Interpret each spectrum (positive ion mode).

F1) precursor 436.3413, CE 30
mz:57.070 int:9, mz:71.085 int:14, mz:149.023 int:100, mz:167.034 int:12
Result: Ion C26H46NO4+, likely [M+NH4]+ of C26H42O4; structure open. (p = 0.93). Observed at 1469 s.
Peaks:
  m/z 57.070 C4H9+
  m/z 71.085 C5H11+
  m/z 149.023 C8H5O3+
  m/z 167.034 C8H7O4+
Candidates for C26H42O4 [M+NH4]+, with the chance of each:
  Dinonyl phthalate, CCCCCCCCCOC(=O)c1ccccc1C(=O)OCCCCCCCCC: 0.11
  Octyl decyl phthalate, CCCCCCCCCCOC(=O)c1ccccc1C(=O)OCCCCCCCC: 0.05
  1-O-heptyl 2-O-undecyl benzene-1,2-dicarboxylate, CCCCCCCCCCCOC(=O)c1ccccc1C(=O)OCCCCCCC: 0.04
  bis(2-ethylheptyl) benzene-1,2-dicarboxylate, CCCCCC(CC)COC(=O)c1ccccc1C(=O)OCC(CC)CCCCC: 0.03
  not listed: 0.77

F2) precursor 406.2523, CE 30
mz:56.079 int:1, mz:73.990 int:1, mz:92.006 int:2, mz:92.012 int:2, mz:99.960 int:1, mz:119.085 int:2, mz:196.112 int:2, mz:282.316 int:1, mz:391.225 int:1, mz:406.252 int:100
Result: The ion is C30H32N+. A better scan would help confirm this. Observed at 1469 s.

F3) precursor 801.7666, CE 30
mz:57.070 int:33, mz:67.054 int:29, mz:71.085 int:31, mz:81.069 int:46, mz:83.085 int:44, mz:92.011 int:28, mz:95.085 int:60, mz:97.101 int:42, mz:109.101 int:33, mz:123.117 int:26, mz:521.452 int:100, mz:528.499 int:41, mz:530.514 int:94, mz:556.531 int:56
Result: Small ions: 123.117 C9H15+, 109.101 C8H13+, 97.101 C7H13+, 95.085 C7H11+, 83.085 C6H11+, 81.069 C6H9+, 71.085 C5H11+, 67.054 C5H7+, 57.070 C4H9+. Observed at 1469 s.

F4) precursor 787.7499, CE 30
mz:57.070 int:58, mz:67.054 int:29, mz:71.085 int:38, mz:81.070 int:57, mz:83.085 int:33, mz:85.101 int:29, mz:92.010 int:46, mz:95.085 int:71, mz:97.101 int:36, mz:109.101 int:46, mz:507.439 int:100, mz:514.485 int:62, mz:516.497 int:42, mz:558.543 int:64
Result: Small ions: 109.101 C8H13+, 97.101 C7H13+, 95.085 C7H11+, 85.101 C6H13+, 83.085 C6H11+, 81.070 C6H9+, 71.085 C5H11+, 67.054 C5H7+, 57.070 C4H9+. Observed at 1470 s.

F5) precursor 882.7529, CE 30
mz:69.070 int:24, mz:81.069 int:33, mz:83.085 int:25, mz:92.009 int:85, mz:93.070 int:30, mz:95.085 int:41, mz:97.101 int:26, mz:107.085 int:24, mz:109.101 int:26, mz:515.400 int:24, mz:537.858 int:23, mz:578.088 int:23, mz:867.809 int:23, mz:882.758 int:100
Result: Small ions: 109.101 C8H13+, 97.101 C7H13+, 95.085 C7H11+, 93.070 C7H9+, 83.085 C6H11+, 81.069 C6H9+, 69.070 C5H9+. Observed at 1471 s.

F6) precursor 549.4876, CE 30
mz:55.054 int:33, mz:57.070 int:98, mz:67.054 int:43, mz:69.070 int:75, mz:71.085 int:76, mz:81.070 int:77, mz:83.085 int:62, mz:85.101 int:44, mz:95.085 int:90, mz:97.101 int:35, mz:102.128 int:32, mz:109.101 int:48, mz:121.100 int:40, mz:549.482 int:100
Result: Small ions: 121.100 C9H13+, 109.101 C8H13+, 102.128 C6H16N+, 97.101 C7H13+, 95.085 C7H11+, 85.101 C6H13+, 83.085 C6H11+, 81.070 C6H9+, 71.085 C5H11+, 69.070 C5H9+, 67.054 C5H7+, 57.070 C4H9+, 55.054 C4H7+. Observed at 1472 s.

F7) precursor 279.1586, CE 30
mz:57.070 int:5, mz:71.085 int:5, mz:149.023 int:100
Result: [M+H]+ of C16H22O4; best candidate, uncertain: MEHP, CCCCC(CC)COC(=O)c1ccccc1C(=O)O. (p = 0.67). Observed at 1472 s.
Peaks:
  m/z 57.070 C4H9+
  m/z 71.085 C5H11+
  m/z 149.023 C8H5O3+
Candidates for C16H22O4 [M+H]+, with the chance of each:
  MEHP, CCCCC(CC)COC(=O)c1ccccc1C(=O)O: 0.67
  Octyl hydrogen phthalate, CCCCCCCCOC(=O)c1ccccc1C(=O)O: 0.04
  not listed: 0.29

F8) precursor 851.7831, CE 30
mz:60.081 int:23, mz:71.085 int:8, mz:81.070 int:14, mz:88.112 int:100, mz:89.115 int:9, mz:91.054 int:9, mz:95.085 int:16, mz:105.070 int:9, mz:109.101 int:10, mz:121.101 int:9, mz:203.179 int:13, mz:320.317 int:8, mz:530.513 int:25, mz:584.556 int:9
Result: Small ions: 121.101 C9H13+, 109.101 C8H13+, 105.070 C8H9+, 95.085 C7H11+, 91.054 C7H7+, 88.112 C5H14N+, 81.070 C6H9+, 71.085 C5H11+, 60.081 C3H10N+. Observed at 1472 s.

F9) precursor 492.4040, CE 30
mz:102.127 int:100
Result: Ion formula probably C30H54NO4+. (p = 0.81). Observed at 1473 s.

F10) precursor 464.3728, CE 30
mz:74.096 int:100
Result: Ion formula probably C28H50NO4+. (p = 0.78). Observed at 1473 s.
Peaks:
  m/z 74.096 C4H12N+

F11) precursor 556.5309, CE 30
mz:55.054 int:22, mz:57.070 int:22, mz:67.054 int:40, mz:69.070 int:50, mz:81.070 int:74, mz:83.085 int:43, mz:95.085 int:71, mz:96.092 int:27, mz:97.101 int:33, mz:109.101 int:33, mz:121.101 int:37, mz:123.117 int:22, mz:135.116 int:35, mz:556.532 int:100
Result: Ion formula probably C34H70NO4+. (p = 0.56). Observed at 1473 s.
Peaks:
  m/z 55.054 C4H7+
  m/z 57.070 C4H9+
  m/z 67.054 C5H7+
  m/z 69.070 C5H9+
  m/z 81.070 C6H9+
  m/z 83.085 C6H11+
  m/z 95.085 C7H11+
  m/z 97.101 C7H13+
  m/z 109.101 C8H13+
  m/z 121.101 C9H13+
  m/z 123.117 C9H15+
  m/z 135.116 C10H15+
  m/z 556.532 C34H70NO4+ precursor

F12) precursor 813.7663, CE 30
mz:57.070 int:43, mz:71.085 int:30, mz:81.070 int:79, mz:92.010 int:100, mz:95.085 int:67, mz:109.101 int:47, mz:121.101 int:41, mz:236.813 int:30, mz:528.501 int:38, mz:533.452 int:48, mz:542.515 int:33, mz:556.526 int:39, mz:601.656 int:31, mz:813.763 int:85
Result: Small ions: 121.101 C9H13+, 109.101 C8H13+, 95.085 C7H11+, 81.070 C6H9+, 71.085 C5H11+, 57.070 C4H9+. Observed at 1474 s.

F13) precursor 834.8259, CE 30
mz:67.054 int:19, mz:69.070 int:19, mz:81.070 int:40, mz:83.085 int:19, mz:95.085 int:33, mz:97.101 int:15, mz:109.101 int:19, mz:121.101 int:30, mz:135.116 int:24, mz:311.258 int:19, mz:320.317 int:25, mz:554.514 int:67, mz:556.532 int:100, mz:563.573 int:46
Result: Small ions: 135.116 C10H15+, 121.101 C9H13+, 109.101 C8H13+, 97.101 C7H13+, 95.085 C7H11+, 83.085 C6H11+, 81.070 C6H9+, 69.070 C5H9+, 67.054 C5H7+. Observed at 1476 s.

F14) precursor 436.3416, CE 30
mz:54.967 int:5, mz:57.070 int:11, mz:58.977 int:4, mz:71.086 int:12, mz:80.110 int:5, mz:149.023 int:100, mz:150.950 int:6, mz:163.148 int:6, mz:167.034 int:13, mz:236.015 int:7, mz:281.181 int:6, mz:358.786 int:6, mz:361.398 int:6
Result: Ion C26H46NO4+, likely [M+NH4]+ of C26H42O4; structure open. (p = 0.89). Observed at 1476 s.
Peaks:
  m/z 57.070 C4H9+
  m/z 71.086 C5H11+
  m/z 149.023 C8H5O3+
  m/z 163.148 C12H19+
  m/z 167.034 C8H7O4+
Candidates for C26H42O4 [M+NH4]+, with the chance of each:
  Dinonyl phthalate, CCCCCCCCCOC(=O)c1ccccc1C(=O)OCCCCCCCCC: 0.11
  Octyl decyl phthalate, CCCCCCCCCCOC(=O)c1ccccc1C(=O)OCCCCCCCC: 0.05
  1-O-heptyl 2-O-undecyl benzene-1,2-dicarboxylate, CCCCCCCCCCCOC(=O)c1ccccc1C(=O)OCCCCCCC: 0.04
  bis(2-ethylheptyl) benzene-1,2-dicarboxylate, CCCCCC(CC)COC(=O)c1ccccc1C(=O)OCC(CC)CCCCC: 0.03
  not listed: 0.77

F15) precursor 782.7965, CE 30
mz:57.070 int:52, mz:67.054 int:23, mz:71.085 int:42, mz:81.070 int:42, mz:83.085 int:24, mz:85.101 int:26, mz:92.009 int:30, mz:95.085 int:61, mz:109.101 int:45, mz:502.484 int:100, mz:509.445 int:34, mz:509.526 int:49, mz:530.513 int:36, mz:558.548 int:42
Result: Small ions: 109.101 C8H13+, 95.085 C7H11+, 85.101 C6H13+, 83.085 C6H11+, 81.070 C6H9+, 71.085 C5H11+, 67.054 C5H7+, 57.070 C4H9+. Observed at 1476 s.

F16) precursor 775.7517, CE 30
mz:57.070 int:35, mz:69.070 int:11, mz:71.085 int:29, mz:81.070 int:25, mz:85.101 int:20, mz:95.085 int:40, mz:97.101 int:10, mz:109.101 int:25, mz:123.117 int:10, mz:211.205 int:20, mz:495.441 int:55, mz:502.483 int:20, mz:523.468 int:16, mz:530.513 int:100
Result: Small ions: 123.117 C9H15+, 109.101 C8H13+, 97.101 C7H13+, 95.085 C7H11+, 85.101 C6H13+, 81.070 C6H9+, 71.085 C5H11+, 69.070 C5H9+, 57.070 C4H9+. Observed at 1477 s.

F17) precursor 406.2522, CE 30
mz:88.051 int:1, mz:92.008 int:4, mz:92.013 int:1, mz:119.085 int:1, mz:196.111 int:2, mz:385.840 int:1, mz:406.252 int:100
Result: The ion is C30H32N+. A better scan would help confirm this. Observed at 1477 s.

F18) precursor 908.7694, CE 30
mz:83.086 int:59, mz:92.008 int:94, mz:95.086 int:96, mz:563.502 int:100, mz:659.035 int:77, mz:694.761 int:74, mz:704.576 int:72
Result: Ion formula probably C58H102NO6+. Observed at 1477 s.

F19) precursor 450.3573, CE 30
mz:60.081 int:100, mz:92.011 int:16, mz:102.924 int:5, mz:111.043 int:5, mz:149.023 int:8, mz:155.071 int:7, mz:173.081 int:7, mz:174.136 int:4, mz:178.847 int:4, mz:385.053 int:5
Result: The ion is C27H48NO4+. A better scan would help confirm this. (p = 0.92). Observed at 1477 s.
Peaks:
  m/z 60.081 C3H10N+
  m/z 111.043 C6H7O2+
  m/z 149.023 C8H5O3+
  m/z 155.071 C8H11O3+
  m/z 173.081 C8H13O4+

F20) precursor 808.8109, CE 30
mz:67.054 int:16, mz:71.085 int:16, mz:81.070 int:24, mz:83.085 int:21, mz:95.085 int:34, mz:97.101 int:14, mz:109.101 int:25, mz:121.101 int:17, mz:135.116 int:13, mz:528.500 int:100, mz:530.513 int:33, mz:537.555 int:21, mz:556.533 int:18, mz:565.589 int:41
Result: Ion formula probably C52H106NO4+. A better scan would help confirm this. (p = 0.75). Observed at 1477 s.
Peaks:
  m/z 67.054 C5H7+
  m/z 71.085 C5H11+
  m/z 81.070 C6H9+
  m/z 83.085 C6H11+
  m/z 95.085 C7H11+
  m/z 97.101 C7H13+
  m/z 109.101 C8H13+
  m/z 121.101 C9H13+
  m/z 135.116 C10H15+
  m/z 530.513 C32H68NO4+
  m/z 565.589 C38H77O2+

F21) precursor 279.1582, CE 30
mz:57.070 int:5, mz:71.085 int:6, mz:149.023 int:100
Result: [M+H]+ of C16H22O4; best candidate, uncertain: MEHP, CCCCC(CC)COC(=O)c1ccccc1C(=O)O. Likely class: Benzene and substituted derivatives. (p = 0.66). Observed at 1479 s.
Peaks:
  m/z 57.070 C4H9+
  m/z 71.085 C5H11+
  m/z 149.023 C8H5O3+
Candidates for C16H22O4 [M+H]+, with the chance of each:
  MEHP, CCCCC(CC)COC(=O)c1ccccc1C(=O)O: 0.66
  Octyl hydrogen phthalate, CCCCCCCCOC(=O)c1ccccc1C(=O)O: 0.04
  not listed: 0.30

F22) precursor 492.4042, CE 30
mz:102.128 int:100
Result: Ion formula probably C30H54NO4+. (p = 0.74). Observed at 1479 s.
Peaks:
  m/z 102.128 C6H16N+
Candidates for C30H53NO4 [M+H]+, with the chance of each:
  CCCCCCNC(=O)CCC(C)C1CCC2C3C(O)CC4CC(O)CCC4(C)C3CC(O)C12C: 0.30
  CCCCCCNC(=O)CCC(C)C1CCC2C3C(O)C(O)C4CC(O)CCC4(C)C3CCC12C (in silico): 0.04
  not listed: 0.66

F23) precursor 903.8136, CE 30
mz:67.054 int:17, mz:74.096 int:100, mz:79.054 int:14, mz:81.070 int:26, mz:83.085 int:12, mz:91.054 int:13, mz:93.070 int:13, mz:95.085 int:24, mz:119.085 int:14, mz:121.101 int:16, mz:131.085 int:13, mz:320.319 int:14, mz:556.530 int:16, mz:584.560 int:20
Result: Small ions: 131.085 C10H11+, 121.101 C9H13+, 119.085 C9H11+, 95.085 C7H11+, 93.070 C7H9+, 91.054 C7H7+, 83.085 C6H11+, 81.070 C6H9+, 79.054 C6H7+, 74.096 C4H12N+, 67.054 C5H7+. Observed at 1480 s.

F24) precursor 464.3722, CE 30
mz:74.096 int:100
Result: Ion formula probably C28H50NO4+. (p = 0.78). Observed at 1481 s.
Peaks:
  m/z 74.096 C4H12N+

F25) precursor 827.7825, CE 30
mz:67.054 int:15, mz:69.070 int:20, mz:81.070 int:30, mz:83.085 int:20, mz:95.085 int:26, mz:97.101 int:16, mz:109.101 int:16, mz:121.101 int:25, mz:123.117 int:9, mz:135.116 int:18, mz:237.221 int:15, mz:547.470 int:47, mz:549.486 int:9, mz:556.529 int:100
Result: Small ions: 135.116 C10H15+, 123.117 C9H15+, 121.101 C9H13+, 109.101 C8H13+, 97.101 C7H13+, 95.085 C7H11+, 83.085 C6H11+, 81.070 C6H9+, 69.070 C5H9+, 67.054 C5H7+. Observed at 1481 s.

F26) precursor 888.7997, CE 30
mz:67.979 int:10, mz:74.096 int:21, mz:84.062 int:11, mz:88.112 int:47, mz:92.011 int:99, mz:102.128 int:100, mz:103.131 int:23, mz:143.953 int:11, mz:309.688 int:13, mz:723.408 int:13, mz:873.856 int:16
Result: The ion is C56H106NO6+. A better scan would help confirm this. (p = 0.93). Observed at 1482 s.

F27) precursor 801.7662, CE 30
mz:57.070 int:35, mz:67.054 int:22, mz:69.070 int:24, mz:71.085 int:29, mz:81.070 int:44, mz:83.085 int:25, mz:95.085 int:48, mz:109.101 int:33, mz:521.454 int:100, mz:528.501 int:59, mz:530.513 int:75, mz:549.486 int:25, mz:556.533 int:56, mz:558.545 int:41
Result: Small ions: 109.101 C8H13+, 95.085 C7H11+, 83.085 C6H11+, 81.070 C6H9+, 71.085 C5H11+, 69.070 C5H9+, 67.054 C5H7+, 57.070 C4H9+. Observed at 1482 s.

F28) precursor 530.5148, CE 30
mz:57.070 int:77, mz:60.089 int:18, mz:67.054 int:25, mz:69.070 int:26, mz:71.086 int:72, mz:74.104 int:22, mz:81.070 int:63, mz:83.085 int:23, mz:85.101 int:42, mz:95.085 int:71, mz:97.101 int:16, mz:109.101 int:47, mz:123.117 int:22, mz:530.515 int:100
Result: Formula candidates: C32H68NO4+ 0.66. Assuming C32H68NO4+: assigned ions: 123.117 C9H15+, 109.101 C8H13+, 97.101 C7H13+, 95.085 C7H11+, 85.101 C6H13+, 83.085 C6H11+, 81.070 C6H9+, 71.086 C5H11+, 69.070 C5H9+, 67.054 C5H7+, 57.070 C4H9+. Observed at 1483 s.

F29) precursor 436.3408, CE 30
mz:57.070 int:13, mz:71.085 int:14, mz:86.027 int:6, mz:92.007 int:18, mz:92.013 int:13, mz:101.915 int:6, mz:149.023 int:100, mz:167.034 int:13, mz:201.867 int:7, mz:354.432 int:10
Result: Ion C26H46NO4+, likely [M+NH4]+ of C26H42O4; structure open. (p = 0.89). Observed at 1483 s.
Peaks:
  m/z 57.070 C4H9+
  m/z 71.085 C5H11+
  m/z 149.023 C8H5O3+
  m/z 167.034 C8H7O4+
Candidates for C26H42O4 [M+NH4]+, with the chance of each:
  Dinonyl phthalate, CCCCCCCCCOC(=O)c1ccccc1C(=O)OCCCCCCCCC: 0.11
  Octyl decyl phthalate, CCCCCCCCCCOC(=O)c1ccccc1C(=O)OCCCCCCCC: 0.05
  1-O-heptyl 2-O-undecyl benzene-1,2-dicarboxylate, CCCCCCCCCCCOC(=O)c1ccccc1C(=O)OCCCCCCC: 0.04
  bis(2-ethylheptyl) benzene-1,2-dicarboxylate, CCCCCC(CC)COC(=O)c1ccccc1C(=O)OCC(CC)CCCCC: 0.03
  not listed: 0.77

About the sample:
Source: Mus musculus
MS platform: Thermo Q Exactive Orbitrap
Preparation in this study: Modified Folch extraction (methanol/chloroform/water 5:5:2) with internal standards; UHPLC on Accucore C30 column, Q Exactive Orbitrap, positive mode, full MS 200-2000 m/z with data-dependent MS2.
Run details: time: 96 h; strain: 3T3-L1; dose: 100 uM; cobalamin: 500 nM; genotype: Bckdha knockout; material: differentiated adipocytes (cultured cells); treatment: iso-FA 16:0[D7] tracer
Study: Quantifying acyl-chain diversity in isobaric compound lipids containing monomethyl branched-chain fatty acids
